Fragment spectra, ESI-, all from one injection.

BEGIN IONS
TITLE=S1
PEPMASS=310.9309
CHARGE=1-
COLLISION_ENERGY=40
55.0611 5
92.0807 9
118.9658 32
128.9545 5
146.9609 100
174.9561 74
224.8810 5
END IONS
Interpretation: Likely inorganic or metal-containing ion. Estimated probability 0.80. Elutes at 570 s.

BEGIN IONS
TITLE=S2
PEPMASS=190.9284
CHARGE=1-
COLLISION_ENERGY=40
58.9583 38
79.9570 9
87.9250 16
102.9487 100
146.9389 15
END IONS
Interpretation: Likely inorganic or metal-containing ion. Estimated probability 0.80. Elutes at 572 s.

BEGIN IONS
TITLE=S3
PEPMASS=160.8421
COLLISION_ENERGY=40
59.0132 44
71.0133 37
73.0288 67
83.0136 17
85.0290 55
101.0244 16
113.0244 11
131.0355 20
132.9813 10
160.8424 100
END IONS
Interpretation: No confident formula. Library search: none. The spectrum may be mixed. Elutes at 572 s.

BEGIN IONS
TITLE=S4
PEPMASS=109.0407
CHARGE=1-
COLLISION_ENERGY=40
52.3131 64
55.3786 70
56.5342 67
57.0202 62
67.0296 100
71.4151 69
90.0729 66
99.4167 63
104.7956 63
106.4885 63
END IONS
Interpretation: Ion C5H5N2O-, likely [M-H]- of C5H6N2O; structure open. Some main peaks are unassigned, so the spectrum may be mixed. Elutes at 572 s.

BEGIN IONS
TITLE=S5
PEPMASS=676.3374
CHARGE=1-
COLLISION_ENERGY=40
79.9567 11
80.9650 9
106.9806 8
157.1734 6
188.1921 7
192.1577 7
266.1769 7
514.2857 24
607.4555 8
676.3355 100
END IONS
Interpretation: Ion formula probably C32H54NO12S-. Estimated probability 0.57. Elutes at 573 s.
Candidates for C32H55NO12S [M-H]-, with the chance of each: 12% CC(CCC(=O)NCCS(=O)(=O)O)C1CCC2C3C(O)CC4CC(OC5OC(CO)C(O)C(O)C5O)CCC4(C)C3CC(O)C12C; 88% not listed
Peak assignments: 676.3355 = C32H54NO12S- (precursor); 514.2857 = C26H44NO7S-; 266.1769 = C15H24NO3-; 106.9806 = C2H3O3S-; 80.9650 = HO3S-

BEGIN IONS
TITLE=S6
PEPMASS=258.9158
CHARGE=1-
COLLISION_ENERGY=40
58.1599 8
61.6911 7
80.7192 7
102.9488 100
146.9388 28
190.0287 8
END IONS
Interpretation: Likely inorganic or metal-containing ion. A better scan would help confirm this. Estimated probability 0.78. Elutes at 573 s.

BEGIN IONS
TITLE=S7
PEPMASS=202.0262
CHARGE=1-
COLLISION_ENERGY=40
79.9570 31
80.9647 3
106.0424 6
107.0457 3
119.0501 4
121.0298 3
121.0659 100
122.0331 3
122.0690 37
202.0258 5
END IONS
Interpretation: Ion formula probably C8H9O4S-. The selected precursor is its M+1 isotope peak. Estimated probability 0.81. Elutes at 574 s.

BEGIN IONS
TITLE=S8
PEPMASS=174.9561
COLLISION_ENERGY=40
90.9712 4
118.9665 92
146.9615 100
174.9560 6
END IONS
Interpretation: Reads as calcium adduct ion (CaC3H3O6-). Estimated probability 0.89. Elutes at 574 s.

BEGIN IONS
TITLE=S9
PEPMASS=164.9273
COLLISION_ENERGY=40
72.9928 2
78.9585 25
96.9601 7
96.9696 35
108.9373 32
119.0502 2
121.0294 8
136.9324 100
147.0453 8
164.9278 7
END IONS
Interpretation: Likely inorganic or metal-containing ion. Estimated probability 0.80. Elutes at 574 s.

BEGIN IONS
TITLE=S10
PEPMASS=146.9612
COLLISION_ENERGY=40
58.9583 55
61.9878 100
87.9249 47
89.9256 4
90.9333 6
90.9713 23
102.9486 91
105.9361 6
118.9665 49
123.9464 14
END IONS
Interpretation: Likely inorganic or metal-containing ion. Estimated probability 0.80. The spectrum may be mixed. Elutes at 574 s.

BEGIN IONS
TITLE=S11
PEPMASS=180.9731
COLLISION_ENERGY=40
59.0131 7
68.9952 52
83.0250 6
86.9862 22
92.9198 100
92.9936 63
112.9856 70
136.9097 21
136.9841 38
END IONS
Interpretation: Ion formula probably C3HF3NaO4-. Another ion of the same compound would help confirm this. Estimated probability 0.84. Elutes at 575 s.
Peak assignments: 136.9841 = C2HF3NaO2- loss of CO2; 112.9856 = C2F3O2- loss of CHNaO2; 86.9862 = CHFNaO2- loss of C2F2O2; 68.9952 = CF3-

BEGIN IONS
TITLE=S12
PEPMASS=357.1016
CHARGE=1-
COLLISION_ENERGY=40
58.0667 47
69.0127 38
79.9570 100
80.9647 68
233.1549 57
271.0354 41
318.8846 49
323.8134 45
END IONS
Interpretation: [M-H]- of C16H22O7S; best candidate, uncertain: Cc1c(C)c2c(c(C)c1OS(=O)(=O)O)CCC(C)(CCC(=O)O)O2. A better scan would help confirm this. Estimated probability 0.62. Elutes at 578 s.
Candidates for C16H22O7S [M-H]-, with the chance of each: 62% Cc1c(C)c2c(c(C)c1OS(=O)(=O)O)CCC(C)(CCC(=O)O)O2; 8% Cc1c(C)c(OS(=O)(=O)O)c(C)c(CCC2(C)CCC(=O)O2)c1O; 30% not listed
Peak assignments: 233.1549 = C15H21O2-; 80.9647 = HO3S-

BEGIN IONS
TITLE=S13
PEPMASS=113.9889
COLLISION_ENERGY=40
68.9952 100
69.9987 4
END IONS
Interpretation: [M-H]- of C2HF3O2, probably Trifluoroacetic acid, O=C(O)C(F)(F)F. Likely class: Carboxylic acids and derivatives. The selected precursor is its M+1 isotope peak. Estimated probability 0.77. Elutes at 578 s.

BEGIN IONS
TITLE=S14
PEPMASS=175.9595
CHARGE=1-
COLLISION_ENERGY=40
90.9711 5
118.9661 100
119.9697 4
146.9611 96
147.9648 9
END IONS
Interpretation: Likely inorganic or metal-containing ion. Estimated probability 0.80. Elutes at 578 s.

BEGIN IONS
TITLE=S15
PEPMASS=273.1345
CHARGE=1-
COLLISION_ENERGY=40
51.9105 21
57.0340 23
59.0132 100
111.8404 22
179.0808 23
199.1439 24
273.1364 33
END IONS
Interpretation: Ion formula probably C13H21O6-. Estimated probability 0.51. Elutes at 579 s.
Peak assignments: 273.1364 = C13H21O6- (precursor); 59.0132 = C2H3O2-; 57.0340 = C3H5O-

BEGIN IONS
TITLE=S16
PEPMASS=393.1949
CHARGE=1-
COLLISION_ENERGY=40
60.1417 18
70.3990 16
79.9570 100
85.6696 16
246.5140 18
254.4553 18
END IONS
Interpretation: Ion C18H33O7S-, likely [M-H]- of C18H34O7S; structure open. A better scan would help confirm this. Estimated probability 0.75. Elutes at 580 s.

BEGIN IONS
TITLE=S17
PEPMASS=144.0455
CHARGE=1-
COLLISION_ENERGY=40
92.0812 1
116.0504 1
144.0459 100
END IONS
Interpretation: Ion C9H6NO-, likely [M-H]- of C9H7NO; structure open. Estimated probability 0.95. Elutes at 583 s.
Peak assignments: 144.0459 = C9H6NO- (precursor); 116.0504 = C8H6N- loss of CO

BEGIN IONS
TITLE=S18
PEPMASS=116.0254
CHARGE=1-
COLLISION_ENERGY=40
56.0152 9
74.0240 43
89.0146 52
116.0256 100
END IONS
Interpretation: Ion C6H2N3-, likely [M-H]- of C6H3N3; structure open. Estimated probability 0.89. Elutes at 583 s.

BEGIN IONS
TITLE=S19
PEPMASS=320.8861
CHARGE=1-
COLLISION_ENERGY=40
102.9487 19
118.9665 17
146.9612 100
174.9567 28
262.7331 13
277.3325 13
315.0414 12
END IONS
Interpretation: Likely inorganic or metal-containing ion. Estimated probability 0.80. Elutes at 584 s.

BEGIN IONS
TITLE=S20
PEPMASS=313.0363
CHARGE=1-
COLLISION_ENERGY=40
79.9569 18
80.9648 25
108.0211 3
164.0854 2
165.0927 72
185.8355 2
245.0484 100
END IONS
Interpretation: Ion C11H14NaO7S-, likely [M-H+HCOONa]- of C10H14O5S; structure open. Another ion of the same compound would help confirm this. Estimated probability 0.84. Elutes at 585 s.
Peak assignments: 245.0484 = C10H13O5S- loss of CHNaO2; 165.0927 = C10H13O2-; 80.9648 = HO3S-

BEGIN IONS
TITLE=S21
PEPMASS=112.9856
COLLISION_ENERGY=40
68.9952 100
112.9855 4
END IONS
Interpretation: [M-H]- of C2HF3O2, probably Trifluoroacetic acid, O=C(O)C(F)(F)F. Likely class: Carboxylic acids and derivatives. Estimated probability 0.81. Elutes at 585 s.
Candidates for C2HF3O2 [M-H]-, with the chance of each: 81% Trifluoroacetic acid, O=C(O)C(F)(F)F; 19% not listed
Peak assignments: 112.9855 = C2F3O2- (precursor); 68.9952 = CF3- loss of CO2

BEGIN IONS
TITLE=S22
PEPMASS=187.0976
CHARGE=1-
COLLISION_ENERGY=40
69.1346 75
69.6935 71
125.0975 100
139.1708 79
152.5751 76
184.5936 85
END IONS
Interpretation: Composition C9H15O4-; not identified further. A better scan would help confirm this. Some main peaks are unassigned, so the spectrum may be mixed. Elutes at 589 s.

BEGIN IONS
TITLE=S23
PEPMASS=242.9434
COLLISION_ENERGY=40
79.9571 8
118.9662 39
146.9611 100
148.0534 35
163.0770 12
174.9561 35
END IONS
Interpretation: Likely inorganic or metal-containing ion. A better scan would help confirm this. Estimated probability 0.78. Elutes at 590 s.

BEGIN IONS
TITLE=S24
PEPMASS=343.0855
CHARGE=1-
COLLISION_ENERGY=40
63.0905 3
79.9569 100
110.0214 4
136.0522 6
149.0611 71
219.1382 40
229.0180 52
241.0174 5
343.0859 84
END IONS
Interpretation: Ion C15H19O7S-, likely [M-H]- of C15H20O7S; structure open. Estimated probability 0.83. Elutes at 590 s.
Candidates for C15H20O7S [M-H]-, with the chance of each: 50% gamma-CEHC sulfate, Cc1c(OS(=O)(=O)O)cc2c(c1C)OC(C)(CCC(=O)O)CC2; 50% not listed
Peak assignments: 343.0859 = C15H19O7S- (precursor); 241.0174 = C10H9O5S-; 229.0180 = C9H9O5S-; 219.1382 = C14H19O2-; 149.0611 = C9H9O2-

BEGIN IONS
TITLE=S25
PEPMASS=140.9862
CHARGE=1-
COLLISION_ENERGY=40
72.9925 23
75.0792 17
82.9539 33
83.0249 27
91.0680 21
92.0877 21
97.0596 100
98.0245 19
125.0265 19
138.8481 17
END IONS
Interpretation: No confident formula. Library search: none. Elutes at 590 s.

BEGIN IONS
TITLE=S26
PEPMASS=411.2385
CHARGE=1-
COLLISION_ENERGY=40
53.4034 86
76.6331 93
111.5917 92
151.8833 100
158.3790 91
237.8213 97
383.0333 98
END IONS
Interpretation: Ion formula probably C22H35O7-. Some main peaks are unassigned, so the spectrum may be mixed. Elutes at 591 s.

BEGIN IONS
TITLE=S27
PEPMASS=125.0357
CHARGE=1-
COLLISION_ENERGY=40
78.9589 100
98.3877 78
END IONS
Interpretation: Composition C5H5N2O2-; not identified further. A better scan would help confirm this. Some main peaks are unassigned, so the spectrum may be mixed. Elutes at 591 s.

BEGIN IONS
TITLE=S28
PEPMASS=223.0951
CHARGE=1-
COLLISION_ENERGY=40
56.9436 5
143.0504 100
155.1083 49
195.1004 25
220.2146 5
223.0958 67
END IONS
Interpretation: Composition C10H16NaO4-; not identified further. Another ion of the same compound would help confirm this. Elutes at 592 s.

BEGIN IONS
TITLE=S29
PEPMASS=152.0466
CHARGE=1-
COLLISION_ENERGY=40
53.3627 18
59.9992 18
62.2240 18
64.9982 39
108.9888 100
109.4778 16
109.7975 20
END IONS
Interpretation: Ion formula probably C6H6N3O2-. Some main peaks are unassigned, so the spectrum may be mixed. Elutes at 592 s.

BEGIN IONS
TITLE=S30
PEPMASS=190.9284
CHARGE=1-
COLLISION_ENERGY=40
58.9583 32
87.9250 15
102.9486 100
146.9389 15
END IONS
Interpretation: Likely inorganic or metal-containing ion. Estimated probability 0.80. Elutes at 593 s.

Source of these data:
Sample origin: Canis lupus familiaris
MS platform: Thermo Q Exactive Orbitrap
Preparation in this study: Serum (100 µL) precipitated with 8:1:1 acetonitrile:methanol:acetone, dried, reconstituted in 0.1% formic acid; reversed-phase C18-PFP UHPLC, Q Exactive Orbitrap, positive and negative ESI separate injections.
Material: serum
Sample: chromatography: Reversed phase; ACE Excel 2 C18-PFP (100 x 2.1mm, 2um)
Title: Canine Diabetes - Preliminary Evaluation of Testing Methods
